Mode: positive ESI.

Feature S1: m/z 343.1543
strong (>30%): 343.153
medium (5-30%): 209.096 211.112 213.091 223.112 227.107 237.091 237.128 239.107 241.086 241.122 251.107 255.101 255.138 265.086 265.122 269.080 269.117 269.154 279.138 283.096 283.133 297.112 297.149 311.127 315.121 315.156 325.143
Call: Neutral losses: CH2O2 to 297.149, C2H6O to 297.112, C2H2O3 to 269.154, C5H8O4 to 211.112. Elutes at 7.9 min.

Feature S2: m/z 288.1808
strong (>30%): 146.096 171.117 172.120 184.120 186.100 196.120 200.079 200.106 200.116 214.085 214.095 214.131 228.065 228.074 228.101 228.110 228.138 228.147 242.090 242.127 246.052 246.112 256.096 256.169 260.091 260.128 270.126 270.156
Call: Fragments with one fitting formula: 172.120 C6H14N5O+. Elutes at 7.9 min.

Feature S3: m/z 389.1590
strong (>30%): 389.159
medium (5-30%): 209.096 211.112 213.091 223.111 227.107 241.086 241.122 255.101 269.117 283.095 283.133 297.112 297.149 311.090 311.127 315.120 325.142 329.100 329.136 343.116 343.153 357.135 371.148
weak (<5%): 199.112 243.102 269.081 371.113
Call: Composition C21H25O7+; not identified further. Elutes at 8.0 min.

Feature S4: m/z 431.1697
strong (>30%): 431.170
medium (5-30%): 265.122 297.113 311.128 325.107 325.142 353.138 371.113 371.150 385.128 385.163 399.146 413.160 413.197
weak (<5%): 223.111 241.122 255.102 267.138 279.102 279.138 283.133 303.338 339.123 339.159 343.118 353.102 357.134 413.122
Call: Ion C23H27O8+, likely [M+H]+ of C23H26O8; structure open. Elutes at 8.0 min.
Peaks:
241.122 C16H17O2+
255.102 C16H15O3+
265.122 C18H17O2+
279.102 C18H15O3+
279.138 C19H19O2+
297.113 C18H17O4+
311.128 C19H19O4+
325.107 C19H17O5+
339.123 C20H19O5+ (C3H8O3 lost)
343.118 C19H19O6+ (C4H8O2 lost)
353.102 C20H17O6+ (C3H10O2 lost)
357.134 C20H21O6+ (C3H6O2 lost)
371.113 C20H19O7+ (C3H8O lost)
371.150 C21H23O6+ (C2H4O2 lost)
399.146 C22H23O7+ (CH4O lost)
413.160 C23H25O7+ (H2O lost)
431.170 precursor

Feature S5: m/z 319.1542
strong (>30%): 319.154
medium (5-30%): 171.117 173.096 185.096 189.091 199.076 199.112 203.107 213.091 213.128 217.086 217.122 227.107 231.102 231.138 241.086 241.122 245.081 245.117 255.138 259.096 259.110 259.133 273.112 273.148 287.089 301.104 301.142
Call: Composition C18H23O5+; not identified further. Elutes at 8.0 min.
Peaks:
171.117 C13H15+
173.096 C12H13O+
185.096 C13H13O+
189.091 C12H13O2+
199.076 C13H11O2+
199.112 C14H15O+
203.107 C13H15O2+
213.091 C14H13O2+
213.128 C15H17O+
217.086 C13H13O3+
217.122 C14H17O2+
227.107 C15H15O2+ (C3H8O3 lost)
231.102 C14H15O3+ (C4H8O2 lost)
231.138 C15H19O2+ (C3H4O3 lost)
241.086 C15H13O3+ (C3H10O2 lost)
241.122 C16H17O2+ (C2H6O3 lost)
245.081 C14H13O4+ (C4H10O lost)
245.117 C15H17O3+ (C3H6O2 lost)
255.138 C17H19O2+ (CH2O2 + H2O lost)
259.133 C16H19O3+ (C2H4O2 lost)
273.112 C16H17O4+ (C2H6O lost)
273.148 C17H21O3+ (CH2O2 lost)
319.154 precursor

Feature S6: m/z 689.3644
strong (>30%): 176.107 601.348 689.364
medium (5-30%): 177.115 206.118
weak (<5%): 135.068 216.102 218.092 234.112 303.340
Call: Formula candidates: C36H53N2O11+, score 0.14. Elutes at 8.0 min.

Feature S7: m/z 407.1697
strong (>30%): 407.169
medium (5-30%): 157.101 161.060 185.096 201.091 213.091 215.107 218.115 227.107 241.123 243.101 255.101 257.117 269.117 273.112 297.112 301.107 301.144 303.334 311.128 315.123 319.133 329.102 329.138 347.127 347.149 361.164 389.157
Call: Ion C21H27O8+, likely [M+H]+ of C21H26O8; structure open. Elutes at 8.0 min.
Peaks:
157.101 C12H13+
161.060 C10H9O2+
185.096 C13H13O+
201.091 C13H13O2+
213.091 C14H13O2+
215.107 C14H15O2+
227.107 C15H15O2+
241.123 C16H17O2+
257.117 C16H17O3+
269.117 C17H17O3+
273.112 C16H17O4+
297.112 C18H17O4+
301.107 C17H17O5+
301.144 C18H21O4+
311.128 C19H19O4+ (C2H8O4 lost)
315.123 C18H19O5+ (C3H8O3 lost)
329.102 C18H17O6+ (C3H10O2 lost)
347.149 C19H23O6+ (C2H4O2 lost)
361.164 C20H25O6+ (CH2O2 lost)
407.169 precursor
Candidates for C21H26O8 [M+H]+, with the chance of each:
0.38 Ailantinol A, COC(=O)C(C)C1CC(=O)OC2CC3C(C)=CC(=O)C(O)C3(C)C3C(=O)OCC213
0.03 COC(=O)CC1C(C)C(=O)OC2CC3C(C)=CC(=O)C(O)C3(C)C3C(=O)OCC213
0.59 something else

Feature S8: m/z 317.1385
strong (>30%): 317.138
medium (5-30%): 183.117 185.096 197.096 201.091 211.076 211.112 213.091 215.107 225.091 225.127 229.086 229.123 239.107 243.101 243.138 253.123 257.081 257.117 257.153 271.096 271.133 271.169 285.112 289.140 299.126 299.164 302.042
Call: Composition C18H21O5+; not identified further. Elutes at 8.0 min.
Peaks:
183.117 C14H15+
185.096 C13H13O+
197.096 C14H13O+
201.091 C13H13O2+
211.076 C14H11O2+
211.112 C15H15O+
213.091 C14H13O2+
215.107 C14H15O2+
225.091 C15H13O2+ (C3H8O3 lost)
225.127 C16H17O+ (C2H4O4 lost)
229.086 C14H13O3+ (C4H8O2 lost)
229.123 C15H17O2+ (C3H4O3 lost)
239.107 C16H15O2+ (C2H6O3 lost)
243.101 C15H15O3+ (C3H6O2 lost)
243.138 C16H19O2+ (C2H2O3 lost)
253.123 C17H17O2+ (CH2O2 + H2O lost)
285.112 C17H17O4+ (CH4O lost)
317.138 precursor

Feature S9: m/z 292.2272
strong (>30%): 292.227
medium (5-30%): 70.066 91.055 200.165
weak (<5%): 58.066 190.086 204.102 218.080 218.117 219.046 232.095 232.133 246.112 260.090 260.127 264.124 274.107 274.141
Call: Ion C18H30NO2+, likely [M]+ of C18H30NO2; structure open. Class: Benzene and substituted derivatives. Elutes at 8.0 min.
Peaks:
58.066 C3H8N+
70.066 C4H8N+
91.055 C7H7+
200.165 C11H22NO2+ (C7H8 lost)
292.227 precursor
Candidates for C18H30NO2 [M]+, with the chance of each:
0.13 C[N+](C)(CCCCCCCCC(=O)O)Cc1ccccc1 (in silico)
0.87 something else

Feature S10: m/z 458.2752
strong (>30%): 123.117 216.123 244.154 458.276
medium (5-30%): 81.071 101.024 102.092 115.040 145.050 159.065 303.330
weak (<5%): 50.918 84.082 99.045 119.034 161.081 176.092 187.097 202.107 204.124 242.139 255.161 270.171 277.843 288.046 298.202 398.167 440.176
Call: [M+H]+ of C23H39NO8; best candidate, uncertain: CCCOC(=O)CCC(=O)OC1CC(C)(C)N(CCOC(=O)CCC(=O)OC)C(C)(C)C1. Class: Carboxylic acids and derivatives. Elutes at 8.1 min.
Peaks:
81.071 C6H9+
84.082 C5H10N+
101.024 C4H5O3+
102.092 C5H12NO+
115.040 C5H7O3+
123.117 C9H15+
145.050 C6H9O4+
159.065 C7H11O4+
202.107 C9H16NO4+
216.123 C10H18NO4+
242.139 C12H20NO4+
244.154 C12H22NO4+
458.276 precursor
Candidates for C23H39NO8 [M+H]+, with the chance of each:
0.63 CCCOC(=O)CCC(=O)OC1CC(C)(C)N(CCOC(=O)CCC(=O)OC)C(C)(C)C1
0.37 something else

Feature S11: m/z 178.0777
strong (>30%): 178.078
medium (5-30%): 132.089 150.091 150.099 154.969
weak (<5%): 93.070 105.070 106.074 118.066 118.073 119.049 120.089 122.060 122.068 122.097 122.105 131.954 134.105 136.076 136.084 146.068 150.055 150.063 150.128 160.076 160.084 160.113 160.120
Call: Not annotated. Elutes at 8.1 min.

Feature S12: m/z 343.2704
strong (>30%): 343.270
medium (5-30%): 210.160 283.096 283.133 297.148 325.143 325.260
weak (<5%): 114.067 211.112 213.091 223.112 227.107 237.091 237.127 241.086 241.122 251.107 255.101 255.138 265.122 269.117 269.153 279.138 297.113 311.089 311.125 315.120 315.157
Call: Neutral losses: H2O to 325.260. Fragments with one fitting formula: 114.067 C4H8N3O+. Elutes at 8.1 min.

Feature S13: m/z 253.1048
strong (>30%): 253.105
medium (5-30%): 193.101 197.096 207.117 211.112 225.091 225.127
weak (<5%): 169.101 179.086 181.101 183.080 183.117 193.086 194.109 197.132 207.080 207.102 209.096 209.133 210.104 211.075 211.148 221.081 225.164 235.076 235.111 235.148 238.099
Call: Likely calcium adduct ion: CaC11H21N2S+. Elutes at 8.1 min.

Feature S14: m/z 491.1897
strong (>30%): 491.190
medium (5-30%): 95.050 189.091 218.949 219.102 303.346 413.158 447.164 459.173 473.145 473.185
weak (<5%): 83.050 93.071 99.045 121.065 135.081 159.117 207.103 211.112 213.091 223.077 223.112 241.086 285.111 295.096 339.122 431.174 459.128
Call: Tentative composition C25H31O10+. A better scan would help confirm this. Elutes at 8.1 min.

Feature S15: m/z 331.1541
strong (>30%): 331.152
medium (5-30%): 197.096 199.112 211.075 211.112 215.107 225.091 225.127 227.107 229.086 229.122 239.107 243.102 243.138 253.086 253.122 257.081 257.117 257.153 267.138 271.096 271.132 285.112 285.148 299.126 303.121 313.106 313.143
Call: Neutral losses: CH2O2 to 285.148, C2H6O to 285.112, CH2O2 + H2O to 267.138, C2H2O3 to 257.153. Elutes at 8.1 min.

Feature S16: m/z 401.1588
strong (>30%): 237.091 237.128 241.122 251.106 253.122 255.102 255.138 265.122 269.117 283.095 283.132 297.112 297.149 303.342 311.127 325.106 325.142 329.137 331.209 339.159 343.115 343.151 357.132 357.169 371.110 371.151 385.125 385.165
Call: Tentative composition C22H25O7+. A better scan would help confirm this. Elutes at 8.1 min.

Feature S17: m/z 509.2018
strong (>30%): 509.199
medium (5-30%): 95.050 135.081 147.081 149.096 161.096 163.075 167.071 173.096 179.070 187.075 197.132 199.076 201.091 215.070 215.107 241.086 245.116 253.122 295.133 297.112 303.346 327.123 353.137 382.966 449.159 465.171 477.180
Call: Fragments with one fitting formula: 149.096 C10H13O+, 135.081 C9H11O+, 95.050 C6H7O+. Elutes at 8.1 min.

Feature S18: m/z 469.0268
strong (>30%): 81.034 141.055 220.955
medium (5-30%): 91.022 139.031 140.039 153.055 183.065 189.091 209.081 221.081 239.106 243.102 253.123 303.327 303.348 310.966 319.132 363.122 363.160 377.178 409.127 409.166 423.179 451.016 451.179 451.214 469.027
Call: Fragments with one fitting formula: 153.055 C8H9O3+, 81.034 C5H5O+. Elutes at 8.2 min.

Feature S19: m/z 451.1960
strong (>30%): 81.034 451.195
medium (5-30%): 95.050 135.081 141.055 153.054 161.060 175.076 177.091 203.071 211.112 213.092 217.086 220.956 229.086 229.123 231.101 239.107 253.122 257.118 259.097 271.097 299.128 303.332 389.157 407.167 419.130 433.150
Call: Tentative composition C23H31O9+. Elutes at 8.3 min.
Peaks:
81.034 C5H5O+
95.050 C6H7O+
135.081 C9H11O+
141.055 C7H9O3+
153.054 C8H9O3+
161.060 C10H9O2+
175.076 C11H11O2+
177.091 C11H13O2+
203.071 C12H11O3+
211.112 C15H15O+
213.092 C14H13O2+
217.086 C13H13O3+
229.086 C14H13O3+
229.123 C15H17O2+
231.101 C14H15O3+
239.107 C16H15O2+
253.122 C17H17O2+
257.118 C16H17O3+
259.097 C15H15O4+
271.097 C16H15O4+
299.128 C18H19O4+
451.195 precursor

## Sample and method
Listed for the study as a whole: Synechococcus, environmental samples
MS platform: Orbitrap QExactive HF
Preparation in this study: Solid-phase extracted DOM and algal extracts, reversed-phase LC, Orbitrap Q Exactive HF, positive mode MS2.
Material: marine DOM
Project: DOM Interlab-LCMS 2021 - lab15
Keywords: DOM, Interlab Study
